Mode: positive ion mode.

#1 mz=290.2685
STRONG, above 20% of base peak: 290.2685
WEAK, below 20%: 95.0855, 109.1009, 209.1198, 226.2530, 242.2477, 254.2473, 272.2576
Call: Likely formula C16H35NO3 ([M+H]+, ion C16H36NO3+). Confidence 0.85. tR 488 s.
Peak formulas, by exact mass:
  290.2685 = C16H36NO3+ precursor
  272.2576 = C16H34NO2+
  254.2473 = C16H32NO+
  242.2477 = C15H32NO+
  226.2530 = C15H32N+
  109.1009 = C8H13+
  95.0855 = C7H11+

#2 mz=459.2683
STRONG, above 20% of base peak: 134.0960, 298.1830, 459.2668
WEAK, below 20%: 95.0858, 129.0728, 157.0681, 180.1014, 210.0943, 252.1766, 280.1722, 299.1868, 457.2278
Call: Low-mass fragments fit 134.0960 C9H12N+, 95.0858 C7H11+. tR 487 s.

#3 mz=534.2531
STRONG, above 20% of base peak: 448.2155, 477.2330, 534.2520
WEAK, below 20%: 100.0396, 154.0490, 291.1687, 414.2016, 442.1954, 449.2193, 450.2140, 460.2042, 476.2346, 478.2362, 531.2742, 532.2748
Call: Best ion formula, uncertain: C24H40NO12+. This ion alone may not settle the call. tR 520 s.

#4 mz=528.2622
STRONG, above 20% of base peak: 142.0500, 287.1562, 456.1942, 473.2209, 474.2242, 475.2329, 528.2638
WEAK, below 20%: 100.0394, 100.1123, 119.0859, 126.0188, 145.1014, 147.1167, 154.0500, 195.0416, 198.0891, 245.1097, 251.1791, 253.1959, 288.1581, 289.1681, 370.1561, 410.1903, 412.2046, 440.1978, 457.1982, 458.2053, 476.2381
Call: Low-mass fragments fit 154.0500 C7H8NO3+, 147.1167 C11H15+, 145.1014 C11H13+, 142.0500 C6H8NO3+, 126.0188 C5H4NO3+, 119.0859 C9H11+, 100.1123 C6H14N+, 100.0394 C4H6NO2+. tR 504 s.

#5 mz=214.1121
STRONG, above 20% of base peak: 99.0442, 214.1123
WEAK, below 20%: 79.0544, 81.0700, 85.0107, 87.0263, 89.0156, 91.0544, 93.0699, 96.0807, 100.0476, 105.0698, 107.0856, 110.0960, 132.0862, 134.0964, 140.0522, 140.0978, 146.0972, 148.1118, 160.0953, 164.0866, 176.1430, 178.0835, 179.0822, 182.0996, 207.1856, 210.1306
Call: Low-mass fragments fit 81.0700 C6H9+. tR 509 s.

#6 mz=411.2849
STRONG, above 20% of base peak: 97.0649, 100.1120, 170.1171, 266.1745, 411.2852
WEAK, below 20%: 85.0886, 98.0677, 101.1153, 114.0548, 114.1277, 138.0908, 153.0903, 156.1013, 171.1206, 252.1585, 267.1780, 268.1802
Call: Best ion formula, uncertain: C22H39N2O5+. Confidence 0.66. tR 461 s.
Peak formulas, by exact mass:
  411.2852 = C22H39N2O5+ precursor
  266.1745 = C15H24NO3+
  170.1171 = C9H16NO2+
  153.0903 = C9H13O2+
  100.1120 = C6H14N+
  97.0649 = C6H9O+

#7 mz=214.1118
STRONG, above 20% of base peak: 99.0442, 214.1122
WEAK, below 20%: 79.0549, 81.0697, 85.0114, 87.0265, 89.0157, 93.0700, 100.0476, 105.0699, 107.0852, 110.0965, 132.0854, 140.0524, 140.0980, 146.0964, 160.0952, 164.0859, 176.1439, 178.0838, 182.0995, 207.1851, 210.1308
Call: Low-mass fragments fit 110.0965 C7H12N+. tR 506 s.

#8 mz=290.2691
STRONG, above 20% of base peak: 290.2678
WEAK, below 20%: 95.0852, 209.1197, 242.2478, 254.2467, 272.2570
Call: Likely formula C16H35NO3 ([M+H]+, ion C16H36NO3+). Confidence 0.86. tR 485 s.
Peak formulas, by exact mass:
  290.2678 = C16H36NO3+ precursor
  272.2570 = C16H34NO2+
  254.2467 = C16H32NO+
  242.2478 = C15H32NO+
  95.0852 = C7H11+

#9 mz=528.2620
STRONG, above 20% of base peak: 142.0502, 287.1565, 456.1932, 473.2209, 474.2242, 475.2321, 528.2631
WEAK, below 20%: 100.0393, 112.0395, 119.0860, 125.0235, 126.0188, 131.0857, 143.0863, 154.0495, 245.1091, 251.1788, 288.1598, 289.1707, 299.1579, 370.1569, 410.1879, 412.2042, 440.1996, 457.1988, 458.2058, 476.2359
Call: Low-mass fragments fit 142.0502 C6H8NO3+, 126.0188 C5H4NO3+, 119.0860 C9H11+, 100.0393 C4H6NO2+. tR 502 s.

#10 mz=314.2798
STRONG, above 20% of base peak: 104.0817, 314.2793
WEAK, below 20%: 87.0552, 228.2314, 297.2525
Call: Best ion formula, uncertain: C17H36N3O2+. Confidence 0.70. tR 523 s.
Peak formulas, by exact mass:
  314.2793 = C17H36N3O2+ precursor
  297.2525 = C17H33N2O2+
  228.2314 = C14H30NO+
  104.0817 = C3H10N3O+
  87.0552 = C3H7N2O+

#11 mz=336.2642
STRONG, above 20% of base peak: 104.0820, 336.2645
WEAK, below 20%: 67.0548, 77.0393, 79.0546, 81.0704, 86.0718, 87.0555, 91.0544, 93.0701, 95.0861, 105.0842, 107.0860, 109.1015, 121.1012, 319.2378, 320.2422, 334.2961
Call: Likely formula C19H33N3O2 ([M+H]+, ion C19H34N3O2+). Confidence 0.78. tR 506 s.
Peak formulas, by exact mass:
  336.2645 = C19H34N3O2+ precursor
  319.2378 = C19H31N2O2+
  104.0820 = C3H10N3O+
  93.0701 = C7H9+
  87.0555 = C3H7N2O+
  79.0546 = C6H7+

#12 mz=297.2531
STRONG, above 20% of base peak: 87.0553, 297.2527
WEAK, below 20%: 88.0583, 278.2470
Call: Best ion formula, uncertain: C17H33N2O2+. This ion alone may not settle the call. Confidence 0.58. tR 524 s.
Peak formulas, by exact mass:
  297.2527 = C17H33N2O2+ precursor
  87.0553 = C3H7N2O+

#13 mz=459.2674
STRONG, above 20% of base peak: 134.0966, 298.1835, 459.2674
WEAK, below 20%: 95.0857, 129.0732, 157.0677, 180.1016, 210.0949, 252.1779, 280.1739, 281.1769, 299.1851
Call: Low-mass fragments fit 134.0966 C9H12N+, 95.0857 C7H11+. tR 489 s.

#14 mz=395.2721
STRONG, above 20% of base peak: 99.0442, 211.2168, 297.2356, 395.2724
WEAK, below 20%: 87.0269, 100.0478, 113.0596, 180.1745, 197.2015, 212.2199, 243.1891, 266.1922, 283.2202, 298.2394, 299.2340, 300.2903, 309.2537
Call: Low-mass fragments fit 113.0596 C6H9O2+, 99.0442 C5H7O2+. Formula candidates: C22H39N2O2S+ (score 0.13, explains 87%). tR 510 s.

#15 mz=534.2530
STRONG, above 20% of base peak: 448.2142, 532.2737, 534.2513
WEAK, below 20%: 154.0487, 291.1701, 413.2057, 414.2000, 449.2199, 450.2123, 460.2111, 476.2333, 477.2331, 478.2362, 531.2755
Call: Best ion formula, uncertain: C24H40NO12+. This ion alone may not settle the call. tR 521 s.

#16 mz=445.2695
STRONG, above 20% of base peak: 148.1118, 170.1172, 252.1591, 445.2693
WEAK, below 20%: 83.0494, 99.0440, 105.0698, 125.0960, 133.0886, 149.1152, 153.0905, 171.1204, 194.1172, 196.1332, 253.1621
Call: Best ion formula, uncertain: C25H37N2O5+. Confidence 0.66. tR 489 s.
Peak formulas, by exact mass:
  445.2693 = C25H37N2O5+ precursor
  252.1591 = C14H22NO3+
  170.1172 = C9H16NO2+
  148.1118 = C10H14N+
  83.0494 = C5H7O+

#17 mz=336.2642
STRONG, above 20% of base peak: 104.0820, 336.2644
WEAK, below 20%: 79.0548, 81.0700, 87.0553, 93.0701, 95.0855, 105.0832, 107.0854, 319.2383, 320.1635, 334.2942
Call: Likely formula C19H33N3O2 ([M+H]+, ion C19H34N3O2+). Confidence 0.78. tR 502 s.
Peak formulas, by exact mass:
  336.2644 = C19H34N3O2+ precursor
  319.2383 = C19H31N2O2+
  107.0854 = C8H11+
  104.0820 = C3H10N3O+
  95.0855 = C7H11+
  93.0701 = C7H9+
  87.0553 = C3H7N2O+

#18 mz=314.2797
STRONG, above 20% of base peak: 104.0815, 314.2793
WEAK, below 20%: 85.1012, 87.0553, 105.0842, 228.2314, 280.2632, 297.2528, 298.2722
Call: Best ion formula, uncertain: C17H36N3O2+. Confidence 0.70. tR 525 s.
Peak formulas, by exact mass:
  314.2793 = C17H36N3O2+ precursor
  297.2528 = C17H33N2O2+
  228.2314 = C14H30NO+
  104.0815 = C3H10N3O+
  87.0553 = C3H7N2O+

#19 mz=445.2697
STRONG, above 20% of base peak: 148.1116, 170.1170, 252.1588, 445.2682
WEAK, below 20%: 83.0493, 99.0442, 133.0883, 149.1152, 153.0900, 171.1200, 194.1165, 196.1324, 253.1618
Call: Best ion formula, uncertain: C25H37N2O5+. Confidence 0.66. tR 485 s.
Peak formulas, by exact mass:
  445.2682 = C25H37N2O5+ precursor
  252.1588 = C14H22NO3+
  170.1170 = C9H16NO2+
  148.1116 = C10H14N+
  99.0442 = C5H7O2+
  83.0493 = C5H7O+

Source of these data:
Species: Callyspongia (sponge)
Sample metadata: setting: Solomon Islands; extract: dichloromethane-methanol (1:1); method: C18 reversed phase, positive ESI, Bruker ImpactII Qq-TOF; material: frozen sponge tissue
Study: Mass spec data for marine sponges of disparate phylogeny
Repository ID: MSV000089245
